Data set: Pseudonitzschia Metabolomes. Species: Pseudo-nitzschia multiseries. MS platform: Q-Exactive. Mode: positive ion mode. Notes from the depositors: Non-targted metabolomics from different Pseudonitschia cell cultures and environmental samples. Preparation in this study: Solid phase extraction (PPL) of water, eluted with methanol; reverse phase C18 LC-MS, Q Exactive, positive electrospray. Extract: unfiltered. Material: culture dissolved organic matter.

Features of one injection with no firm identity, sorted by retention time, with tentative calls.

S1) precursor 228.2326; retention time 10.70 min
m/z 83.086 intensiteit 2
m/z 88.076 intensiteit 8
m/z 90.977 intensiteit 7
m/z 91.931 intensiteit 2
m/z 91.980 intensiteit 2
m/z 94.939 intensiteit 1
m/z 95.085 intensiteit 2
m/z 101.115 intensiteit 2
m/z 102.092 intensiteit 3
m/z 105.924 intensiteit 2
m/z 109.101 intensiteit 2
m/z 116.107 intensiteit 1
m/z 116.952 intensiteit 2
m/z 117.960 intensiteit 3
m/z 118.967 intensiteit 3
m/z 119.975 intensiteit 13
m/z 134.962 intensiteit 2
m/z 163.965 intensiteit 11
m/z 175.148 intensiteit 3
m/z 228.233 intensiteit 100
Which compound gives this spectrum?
The ion is C14H30NO+.

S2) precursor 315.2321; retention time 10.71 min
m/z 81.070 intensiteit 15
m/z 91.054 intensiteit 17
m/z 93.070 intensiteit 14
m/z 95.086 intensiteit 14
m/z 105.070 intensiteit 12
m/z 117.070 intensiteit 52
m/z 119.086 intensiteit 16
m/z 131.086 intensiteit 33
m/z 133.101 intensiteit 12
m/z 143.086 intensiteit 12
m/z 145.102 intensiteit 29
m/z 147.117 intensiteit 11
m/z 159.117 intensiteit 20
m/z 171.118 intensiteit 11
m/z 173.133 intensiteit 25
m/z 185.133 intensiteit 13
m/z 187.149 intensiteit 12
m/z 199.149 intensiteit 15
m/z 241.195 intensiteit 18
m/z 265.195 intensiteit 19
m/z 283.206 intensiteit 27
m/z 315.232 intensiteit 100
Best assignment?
A weak lead: FA 20:5;O methyl ester, C21H32O3, [M+H-H2O]+. Estimated probability 0.84.
Assigned peaks: 81.070 C6H9+; 91.054 C7H7+; 93.070 C7H9+; 95.086 C7H11+; 105.070 C8H9+; 117.070 C9H9+; 119.086 C9H11+; 131.086 C10H11+; 133.101 C10H13+; 143.086 C11H11+; 145.102 C11H13+; 147.117 C11H15+; 159.117 C12H15+; 171.118 C13H15+; 173.133 C13H17+; 185.133 C14H17+; 187.149 C14H19+; 199.149 C15H19+; 241.195 C18H25+ loss of C3H6O2; 265.195 C20H25+ loss of CH6O2; 283.206 C20H27O+ loss of CH4O; 315.232 precursor

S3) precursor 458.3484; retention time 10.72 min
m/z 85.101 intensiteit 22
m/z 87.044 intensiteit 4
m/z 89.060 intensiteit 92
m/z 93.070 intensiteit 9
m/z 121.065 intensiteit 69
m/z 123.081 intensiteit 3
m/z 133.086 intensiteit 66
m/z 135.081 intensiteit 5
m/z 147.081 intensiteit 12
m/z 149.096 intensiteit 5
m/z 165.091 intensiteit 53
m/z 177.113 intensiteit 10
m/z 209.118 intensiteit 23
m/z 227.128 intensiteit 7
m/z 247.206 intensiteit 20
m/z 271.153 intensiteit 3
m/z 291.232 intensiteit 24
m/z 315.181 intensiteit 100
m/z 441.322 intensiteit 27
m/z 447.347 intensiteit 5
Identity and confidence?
Tentatively CCCCCCCCCc1ccc(OCCOCCOCCOCCOCCO)cc1 or a related isomer (C25H44O6, [M+NH4]+). Class: Benzene and substituted derivatives. Estimated probability 0.51.
Assigned peaks: 85.101 C6H13+; 93.070 C7H9+; 121.065 C8H9O+; 135.081 C9H11O+; 147.081 C10H11O+; 149.096 C10H13O+; 165.091 C10H13O2+; 209.118 C12H17O3+; 227.128 C12H19O4+; 247.206 C17H27O+; 315.181 C16H27O6+; 441.322 C25H45O6+ loss of NH3
Structure candidates for C25H44O6 [M+NH4]+, most likely first: CCCCCCC(C)(C)c1ccc(OCCOCCOCCOCCOCCO)cc1 0.28; CCCCCCCCCc1ccc(OCCOCCOCCOCCOCCO)cc1 0.14; not listed 0.58

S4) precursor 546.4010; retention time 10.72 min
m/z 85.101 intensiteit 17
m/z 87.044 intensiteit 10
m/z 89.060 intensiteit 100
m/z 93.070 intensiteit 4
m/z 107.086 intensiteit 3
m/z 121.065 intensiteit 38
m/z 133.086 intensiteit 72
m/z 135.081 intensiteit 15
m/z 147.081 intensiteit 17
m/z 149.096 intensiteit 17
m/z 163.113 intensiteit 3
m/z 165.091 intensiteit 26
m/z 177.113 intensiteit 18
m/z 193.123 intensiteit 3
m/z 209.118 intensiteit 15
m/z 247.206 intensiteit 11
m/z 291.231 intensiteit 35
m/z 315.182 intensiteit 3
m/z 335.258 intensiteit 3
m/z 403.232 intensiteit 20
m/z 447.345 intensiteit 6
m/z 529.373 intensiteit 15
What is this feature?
Tentatively CCCCCCCCCc1ccc(OCCOCCOCCOCCOCCOCCOCCO)cc1 or a related isomer (C29H52O8, [M+NH4]+). Class: Benzene and substituted derivatives. Estimated probability 0.52.
Assigned peaks: 85.101 C6H13+; 87.044 C4H7O2+; 93.070 C7H9+; 121.065 C8H9O+; 135.081 C9H11O+; 147.081 C10H11O+; 149.096 C10H13O+; 165.091 C10H13O2+; 209.118 C12H17O3+; 247.206 C17H27O+; 291.231 C19H31O2+; 403.232 C20H35O8+; 529.373 C29H53O8+ loss of NH3
Structure candidates for C29H52O8 [M+NH4]+, most likely first: CCCCCCCCCc1ccc(OCCOCCOCCOCCOCCOCCOCCO)cc1 0.22; CCCCCCC(C)(C)c1ccc(OCCOCCOCCOCCOCCOCCOCCO)cc1 0.18; not listed 0.60

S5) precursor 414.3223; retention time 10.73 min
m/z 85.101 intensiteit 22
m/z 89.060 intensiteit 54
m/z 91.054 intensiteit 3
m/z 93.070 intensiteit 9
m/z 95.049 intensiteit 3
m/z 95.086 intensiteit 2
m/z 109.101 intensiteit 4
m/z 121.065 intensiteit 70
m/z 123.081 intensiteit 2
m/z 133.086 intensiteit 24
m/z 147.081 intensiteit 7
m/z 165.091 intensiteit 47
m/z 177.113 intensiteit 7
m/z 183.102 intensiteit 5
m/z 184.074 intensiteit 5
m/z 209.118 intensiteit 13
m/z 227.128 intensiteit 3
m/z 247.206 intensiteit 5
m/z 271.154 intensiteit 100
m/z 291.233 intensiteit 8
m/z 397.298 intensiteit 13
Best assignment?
Ion C23H44NO5+, likely [M+NH4]+ of C23H40O5; structure open. Estimated probability 1.00.
Assigned peaks: 85.101 C6H13+; 93.070 C7H9+; 109.101 C8H13+; 121.065 C8H9O+; 147.081 C10H11O+; 165.091 C10H13O2+; 183.102 C10H15O3+; 209.118 C12H17O3+; 271.154 C14H23O5+
Structure candidates for C23H40O5 [M+NH4]+, most likely first: CCCCCCC(C)(C)c1ccc(OCCOCCOCCOCCO)cc1 0.30; not listed 0.70

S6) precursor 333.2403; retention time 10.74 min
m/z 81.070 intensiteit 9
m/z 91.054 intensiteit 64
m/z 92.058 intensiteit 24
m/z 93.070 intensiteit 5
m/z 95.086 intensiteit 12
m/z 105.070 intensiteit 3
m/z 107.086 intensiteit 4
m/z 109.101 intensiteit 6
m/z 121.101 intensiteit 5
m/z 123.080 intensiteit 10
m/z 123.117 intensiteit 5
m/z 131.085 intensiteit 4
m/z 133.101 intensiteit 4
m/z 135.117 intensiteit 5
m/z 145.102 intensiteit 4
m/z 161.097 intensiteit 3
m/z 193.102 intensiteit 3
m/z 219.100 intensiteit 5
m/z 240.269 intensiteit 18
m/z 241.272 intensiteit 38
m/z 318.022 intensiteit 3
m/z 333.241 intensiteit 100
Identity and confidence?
A weak lead: FA 19:2;O, C19H34O3, [M+Na]+. Estimated probability 0.58.
Assigned peaks: 81.070 C6H9+; 91.054 C7H7+; 93.070 C7H9+; 95.086 C7H11+; 105.070 C8H9+; 107.086 C8H11+; 109.101 C8H13+; 121.101 C9H13+; 123.080 C8H11O+; 123.117 C9H15+; 131.085 C10H11+; 133.101 C10H13+; 135.117 C10H15+; 145.102 C11H13+; 161.097 C11H13O+; 219.100 C11H16NaO3+; 333.241 precursor

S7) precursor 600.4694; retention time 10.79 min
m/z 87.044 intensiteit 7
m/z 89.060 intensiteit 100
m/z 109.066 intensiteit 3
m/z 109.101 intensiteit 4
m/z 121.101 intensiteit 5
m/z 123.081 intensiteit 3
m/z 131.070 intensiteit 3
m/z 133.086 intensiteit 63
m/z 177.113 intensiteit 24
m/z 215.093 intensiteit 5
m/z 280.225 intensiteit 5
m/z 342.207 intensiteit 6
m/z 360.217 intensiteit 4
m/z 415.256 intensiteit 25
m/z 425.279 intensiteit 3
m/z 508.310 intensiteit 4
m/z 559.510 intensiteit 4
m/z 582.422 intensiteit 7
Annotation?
[M+NH4]+ of C30H62O10; probably Polidocanol, CCCCCCCCCCCCOCCOCCOCCOCCOCCOCCOCCOCCOCCO or a near isomer. Class: Organooxygen compounds. Estimated probability 0.84.
Assigned peaks: 87.044 C4H7O2+; 89.060 C4H9O2+; 121.101 C9H13+; 133.086 C6H13O3+; 177.113 C8H17O4+; 415.256 C18H39O10+
Structure candidates for C30H62O10 [M+NH4]+, most likely first: Polidocanol, CCCCCCCCCCCCOCCOCCOCCOCCOCCOCCOCCOCCOCCO 0.84; not listed 0.16

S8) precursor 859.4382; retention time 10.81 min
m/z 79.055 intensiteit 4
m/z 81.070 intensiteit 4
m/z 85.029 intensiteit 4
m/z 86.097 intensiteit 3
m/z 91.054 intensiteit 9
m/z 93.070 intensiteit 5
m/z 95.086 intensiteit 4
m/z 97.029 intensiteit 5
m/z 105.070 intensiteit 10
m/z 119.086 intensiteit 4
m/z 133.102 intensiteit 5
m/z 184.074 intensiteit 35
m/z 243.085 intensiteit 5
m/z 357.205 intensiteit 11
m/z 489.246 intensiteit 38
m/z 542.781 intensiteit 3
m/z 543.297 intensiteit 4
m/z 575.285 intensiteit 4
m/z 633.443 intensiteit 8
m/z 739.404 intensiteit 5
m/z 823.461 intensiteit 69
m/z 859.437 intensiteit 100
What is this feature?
Losses from the precursor: HCl to 823.461. By mass alone: 133.102 C10H13+, 119.086 C9H11+, 105.070 C8H9+, 97.029 C5H5O2+, 95.086 C7H11+, 93.070 C7H9+, 91.054 C7H7+, 85.029 C4H5O2+, 81.070 C6H9+, 79.055 C6H7+.

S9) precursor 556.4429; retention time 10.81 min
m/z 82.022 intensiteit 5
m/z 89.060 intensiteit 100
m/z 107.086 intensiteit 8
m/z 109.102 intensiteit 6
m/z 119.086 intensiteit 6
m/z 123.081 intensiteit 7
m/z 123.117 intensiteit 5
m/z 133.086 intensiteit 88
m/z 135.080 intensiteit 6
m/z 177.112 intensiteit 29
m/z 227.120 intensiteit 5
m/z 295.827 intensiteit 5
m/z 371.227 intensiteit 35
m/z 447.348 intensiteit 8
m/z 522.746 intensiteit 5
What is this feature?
[M+NH4]+ of C28H58O9; probably Octaethylene glycol monododecyl ether, CCCCCCCCCCCCOCCOCCOCCOCCOCCOCCOCCOCCO or a near isomer. Class: Organooxygen compounds. Estimated probability 0.74.
Assigned peaks: 89.060 C4H9O2+; 107.086 C8H11+; 109.102 C8H13+; 119.086 C9H11+; 123.081 C8H11O+; 123.117 C9H15+; 133.086 C6H13O3+; 177.112 C8H17O4+; 371.227 C16H35O9+
Structure candidates for C28H58O9 [M+NH4]+, most likely first: Octaethylene glycol monododecyl ether, CCCCCCCCCCCCOCCOCCOCCOCCOCCOCCOCCOCCO 0.74; not listed 0.26

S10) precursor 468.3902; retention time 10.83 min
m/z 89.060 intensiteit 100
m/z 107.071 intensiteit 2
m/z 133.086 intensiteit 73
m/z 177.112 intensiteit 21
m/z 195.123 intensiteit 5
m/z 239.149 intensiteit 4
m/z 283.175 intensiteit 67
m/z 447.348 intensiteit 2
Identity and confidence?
Ion C24H54NO7+, likely [M+NH4]+ of C24H50O7; structure open. Class: Organooxygen compounds. Estimated probability 0.84.
Assigned peaks: 195.123 C8H19O5+; 283.175 C12H27O7+
Structure candidates for C24H50O7 [M+NH4]+, most likely first: Hexaethylene glycol monododecyl ether, CCCCCCCCCCCCOCCOCCOCCOCCOCCOCCO 0.38; CCCCCCCCCCC(C)OCCOCCOCCOCCOCCOCCO (in silico) 0.05; not listed 0.57

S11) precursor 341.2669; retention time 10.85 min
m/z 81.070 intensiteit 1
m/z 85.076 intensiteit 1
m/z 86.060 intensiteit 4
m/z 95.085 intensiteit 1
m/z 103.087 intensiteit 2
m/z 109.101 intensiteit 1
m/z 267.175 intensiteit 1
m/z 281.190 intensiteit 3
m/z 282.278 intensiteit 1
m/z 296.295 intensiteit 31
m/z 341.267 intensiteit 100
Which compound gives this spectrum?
The ion is C18H38NaO4+. This ion alone may not settle the call.

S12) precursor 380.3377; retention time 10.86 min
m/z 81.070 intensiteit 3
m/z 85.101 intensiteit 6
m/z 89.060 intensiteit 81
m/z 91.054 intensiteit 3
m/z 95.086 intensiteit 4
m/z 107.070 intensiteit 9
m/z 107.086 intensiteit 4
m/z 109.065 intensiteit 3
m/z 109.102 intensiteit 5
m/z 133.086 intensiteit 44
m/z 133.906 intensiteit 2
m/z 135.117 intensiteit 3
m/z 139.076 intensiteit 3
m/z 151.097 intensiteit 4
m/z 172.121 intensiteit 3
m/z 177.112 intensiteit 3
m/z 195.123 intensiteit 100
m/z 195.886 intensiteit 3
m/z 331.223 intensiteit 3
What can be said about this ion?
Tentatively 3,6,9,12-Tetraoxatetracosan-1-ol, CCCCCCCCCCCCOCCOCCOCCOCCO or a related isomer (C20H42O5, [M+NH4]+). Estimated probability 0.68.
Assigned peaks: 85.101 C6H13+; 95.086 C7H11+; 107.070 C4H11O3+; 109.102 C8H13+; 195.123 C8H19O5+
Structure candidates for C20H42O5 [M+NH4]+, most likely first: 3,6,9,12-Tetraoxatetracosan-1-ol, CCCCCCCCCCCCOCCOCCOCCOCCO 0.68; 2-[2-[2-(2-dodecan-2-yloxyethoxy)ethoxy]ethoxy]ethanol, CCCCCCCCCCC(C)OCCOCCOCCOCCO 0.09; 2-[2-[2-(2-dodecan-3-yloxyethoxy)ethoxy]ethoxy]ethanol, CCCCCCCCCC(CC)OCCOCCOCCOCCO 0.06; not listed 0.17

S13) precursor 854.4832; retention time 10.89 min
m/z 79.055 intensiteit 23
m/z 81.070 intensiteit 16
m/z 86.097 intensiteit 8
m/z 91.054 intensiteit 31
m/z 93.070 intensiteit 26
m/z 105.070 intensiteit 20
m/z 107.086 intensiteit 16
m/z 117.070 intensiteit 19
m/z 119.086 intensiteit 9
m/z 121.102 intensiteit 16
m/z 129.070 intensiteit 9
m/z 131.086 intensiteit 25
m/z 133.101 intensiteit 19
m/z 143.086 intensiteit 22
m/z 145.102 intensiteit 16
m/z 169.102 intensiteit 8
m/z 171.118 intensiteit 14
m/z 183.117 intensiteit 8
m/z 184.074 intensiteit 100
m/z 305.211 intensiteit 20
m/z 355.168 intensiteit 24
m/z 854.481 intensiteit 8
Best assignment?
By mass alone: 171.118 C13H15+, 169.102 C13H13+, 145.102 C11H13+, 143.086 C11H11+, 133.101 C10H13+, 131.086 C10H11+, 129.070 C10H9+, 121.102 C9H13+, 119.086 C9H11+, 117.070 C9H9+, 107.086 C8H11+, 105.070 C8H9+, 93.070 C7H9+, 91.054 C7H7+, 86.097 C5H12N+, 81.070 C6H9+, 79.055 C6H7+. Commonly read as 91.054 (benzyl or tropylium), though other structures fit.

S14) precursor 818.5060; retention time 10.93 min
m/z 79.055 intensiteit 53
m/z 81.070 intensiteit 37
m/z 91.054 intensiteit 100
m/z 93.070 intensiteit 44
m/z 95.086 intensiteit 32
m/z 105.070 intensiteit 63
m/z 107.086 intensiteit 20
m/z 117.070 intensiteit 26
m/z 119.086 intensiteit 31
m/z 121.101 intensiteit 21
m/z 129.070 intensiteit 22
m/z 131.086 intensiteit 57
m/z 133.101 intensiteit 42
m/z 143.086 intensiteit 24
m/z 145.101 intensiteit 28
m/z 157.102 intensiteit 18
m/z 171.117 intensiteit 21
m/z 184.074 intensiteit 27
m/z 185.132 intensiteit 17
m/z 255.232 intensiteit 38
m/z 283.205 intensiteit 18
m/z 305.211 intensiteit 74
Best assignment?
By mass alone: 171.117 C13H15+, 157.102 C12H13+, 145.101 C11H13+, 143.086 C11H11+, 133.101 C10H13+, 131.086 C10H11+, 129.070 C10H9+, 121.101 C9H13+, 119.086 C9H11+, 117.070 C9H9+, 107.086 C8H11+, 105.070 C8H9+, 95.086 C7H11+, 93.070 C7H9+, 91.054 C7H7+, 81.070 C6H9+, 79.055 C6H7+. Commonly read as 91.054 (benzyl or tropylium), though other structures fit.

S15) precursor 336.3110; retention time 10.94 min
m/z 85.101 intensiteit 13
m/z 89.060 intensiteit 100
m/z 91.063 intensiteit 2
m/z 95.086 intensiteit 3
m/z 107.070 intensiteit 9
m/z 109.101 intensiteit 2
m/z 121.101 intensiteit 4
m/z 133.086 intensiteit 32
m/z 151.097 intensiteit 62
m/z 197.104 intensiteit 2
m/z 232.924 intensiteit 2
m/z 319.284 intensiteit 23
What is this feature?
[M+NH4]+ of C18H38O4; probably Triethylene Glycol Monododecyl Ether, CCCCCCCCCCCCOCCOCCOCCO or a near isomer. Class: Organooxygen compounds. Estimated probability 0.72.
Assigned peaks: 85.101 C6H13+; 107.070 C4H11O3+; 151.097 C6H15O4+; 319.284 C18H39O4+ loss of NH3
Structure candidates for C18H38O4 [M+NH4]+, most likely first: Triethylene Glycol Monododecyl Ether, CCCCCCCCCCCCOCCOCCOCCO 0.72; 2-[2-[2-(10-methylundecoxy)ethoxy]ethoxy]ethanol, CC(C)CCCCCCCCCOCCOCCOCCO 0.06; 2-[2-[2-(3-methylundecoxy)ethoxy]ethoxy]ethanol, CCCCCCCCC(C)CCOCCOCCOCCO 0.05; 2-[2-[2-(9-methylundecoxy)ethoxy]ethoxy]ethanol, CCC(C)CCCCCCCCOCCOCCOCCO 0.04; 2-[2-[2-(5-methylundecoxy)ethoxy]ethoxy]ethanol, CCCCCCC(C)CCCCOCCOCCOCCO 0.03; not listed 0.10

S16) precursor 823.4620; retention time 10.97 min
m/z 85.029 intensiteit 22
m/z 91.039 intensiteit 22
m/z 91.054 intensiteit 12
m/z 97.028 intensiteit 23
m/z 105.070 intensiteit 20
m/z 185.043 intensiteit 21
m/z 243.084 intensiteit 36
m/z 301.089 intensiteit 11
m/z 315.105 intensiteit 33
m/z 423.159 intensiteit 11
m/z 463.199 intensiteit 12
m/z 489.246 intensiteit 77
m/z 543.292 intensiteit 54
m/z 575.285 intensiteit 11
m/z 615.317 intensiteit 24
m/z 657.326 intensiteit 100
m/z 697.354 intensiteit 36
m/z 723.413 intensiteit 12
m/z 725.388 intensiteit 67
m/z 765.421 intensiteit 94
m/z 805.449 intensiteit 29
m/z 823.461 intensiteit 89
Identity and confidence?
By mass alone: 105.070 C8H9+, 97.028 C5H5O2+, 91.054 C7H7+, 91.039 C3H7O3+, 85.029 C4H5O2+.

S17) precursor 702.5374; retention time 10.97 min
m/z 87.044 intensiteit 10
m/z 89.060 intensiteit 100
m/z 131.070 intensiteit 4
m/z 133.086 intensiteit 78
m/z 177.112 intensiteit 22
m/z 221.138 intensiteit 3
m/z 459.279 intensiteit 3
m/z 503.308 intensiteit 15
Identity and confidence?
Best ion formula, uncertain: C35H76NO12+. Estimated probability 0.58.
Assigned peaks: 87.044 C4H7O2+; 89.060 C4H9O2+; 133.086 C6H13O3+; 177.112 C8H17O4+; 503.308 C22H47O12+
Structure candidates for C35H72O12 [M+NH4]+, most likely first: CCCCCCCCCCCCCOCCOCCOCCOCCOCCOCCOCCOCCOCCOCCOCCO 0.41; not listed 0.59

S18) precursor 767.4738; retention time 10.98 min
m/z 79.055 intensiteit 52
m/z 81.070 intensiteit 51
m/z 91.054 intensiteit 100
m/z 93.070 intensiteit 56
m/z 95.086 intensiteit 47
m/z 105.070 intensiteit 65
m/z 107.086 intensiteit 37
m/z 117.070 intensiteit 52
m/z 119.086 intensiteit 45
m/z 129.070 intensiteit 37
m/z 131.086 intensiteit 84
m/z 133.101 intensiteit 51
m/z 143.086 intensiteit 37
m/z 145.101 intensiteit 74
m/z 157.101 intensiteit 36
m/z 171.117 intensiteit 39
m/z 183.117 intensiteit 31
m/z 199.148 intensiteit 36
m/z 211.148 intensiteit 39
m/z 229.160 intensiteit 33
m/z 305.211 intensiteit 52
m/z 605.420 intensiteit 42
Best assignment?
Losses from the precursor: C6H10O5 to 605.420. By mass alone: 171.117 C13H15+, 157.101 C12H13+, 145.101 C11H13+, 143.086 C11H11+, 133.101 C10H13+, 131.086 C10H11+, 129.070 C10H9+, 119.086 C9H11+, 117.070 C9H9+, 107.086 C8H11+, 105.070 C8H9+, 95.086 C7H11+, 93.070 C7H9+, 91.054 C7H7+, 81.070 C6H9+, 79.055 C6H7+. Commonly read as 91.054 (benzyl or tropylium), though other structures fit.

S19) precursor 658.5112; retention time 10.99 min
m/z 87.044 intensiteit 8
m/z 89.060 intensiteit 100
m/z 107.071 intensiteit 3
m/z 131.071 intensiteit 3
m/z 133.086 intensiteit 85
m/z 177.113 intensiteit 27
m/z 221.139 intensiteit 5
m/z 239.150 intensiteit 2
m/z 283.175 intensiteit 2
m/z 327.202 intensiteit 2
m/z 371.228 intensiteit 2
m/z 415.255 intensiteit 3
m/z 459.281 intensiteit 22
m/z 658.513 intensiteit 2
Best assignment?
Ion C33H72NO11+, likely [M+NH4]+ of C33H68O11; structure open. Class: Organooxygen compounds. Estimated probability 0.78.
Assigned peaks: 87.044 C4H7O2+; 89.060 C4H9O2+; 133.086 C6H13O3+; 177.113 C8H17O4+; 221.139 C10H21O5+; 459.281 C20H43O11+; 658.513 precursor
Structure candidates for C33H68O11 [M+NH4]+, most likely first: C13-Alcohol-10-ethoxylate, CCCCCCCCCCCCCOCCOCCOCCOCCOCCOCCOCCOCCOCCOCCO 0.23; CCCCCCCCCCCC(C)OCCOCCOCCOCCOCCOCCOCCOCCOCCOCCO 0.20; CC(C)CCCCCCCCCCOCCOCCOCCOCCOCCOCCOCCOCCOCCOCCO 0.05; not listed 0.52

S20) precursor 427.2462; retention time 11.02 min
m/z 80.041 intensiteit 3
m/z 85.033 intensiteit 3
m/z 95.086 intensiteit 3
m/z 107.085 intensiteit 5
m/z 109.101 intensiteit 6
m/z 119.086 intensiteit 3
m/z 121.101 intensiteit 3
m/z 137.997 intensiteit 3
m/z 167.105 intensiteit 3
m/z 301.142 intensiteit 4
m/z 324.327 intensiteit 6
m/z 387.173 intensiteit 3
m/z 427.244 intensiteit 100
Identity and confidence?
Best ion formula, uncertain: C24H36NaO5+. Estimated probability 0.70.
Assigned peaks: 95.086 C7H11+; 107.085 C8H11+; 109.101 C8H13+; 119.086 C9H11+; 121.101 C9H13+; 167.105 C8H16NaO2+; 301.142 C16H22NaO4+; 427.244 precursor

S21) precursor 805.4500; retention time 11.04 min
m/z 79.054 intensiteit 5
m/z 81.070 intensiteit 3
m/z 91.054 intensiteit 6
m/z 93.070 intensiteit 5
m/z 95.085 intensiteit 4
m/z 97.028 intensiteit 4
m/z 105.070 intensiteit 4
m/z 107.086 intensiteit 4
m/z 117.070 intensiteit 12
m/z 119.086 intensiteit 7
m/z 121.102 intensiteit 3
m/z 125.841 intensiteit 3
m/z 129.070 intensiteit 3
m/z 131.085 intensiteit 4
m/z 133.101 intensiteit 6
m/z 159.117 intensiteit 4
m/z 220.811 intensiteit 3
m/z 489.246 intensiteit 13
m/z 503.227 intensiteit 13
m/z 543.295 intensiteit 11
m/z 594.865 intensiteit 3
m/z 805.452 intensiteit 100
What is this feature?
By mass alone: 159.117 C12H15+, 133.101 C10H13+, 131.085 C10H11+, 129.070 C10H9+, 121.102 C9H13+, 119.086 C9H11+, 117.070 C9H9+, 107.086 C8H11+, 105.070 C8H9+, 95.085 C7H11+, 93.070 C7H9+, 91.054 C7H7+, 81.070 C6H9+, 79.054 C6H7+. Commonly read as 91.054 (benzyl or tropylium), though other structures fit.

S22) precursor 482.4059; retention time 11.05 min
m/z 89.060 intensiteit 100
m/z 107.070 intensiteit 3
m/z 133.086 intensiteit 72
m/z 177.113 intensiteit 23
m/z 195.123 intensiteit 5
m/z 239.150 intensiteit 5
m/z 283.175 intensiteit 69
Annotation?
Ion C25H56NO7+, likely [M+NH4]+ of C25H52O7; structure open. Class: Organooxygen compounds. Estimated probability 0.89.
Assigned peaks: 195.123 C8H19O5+; 239.150 C10H23O6+; 283.175 C12H27O7+
Structure candidates for C25H52O7 [M+NH4]+, most likely first: CCCCCCCCCCCCCOCCOCCOCCOCCOCCOCCO 0.27; CCCCCCCCCCCC(C)OCCOCCOCCOCCOCCOCCO (in silico) 0.08; not listed 0.65
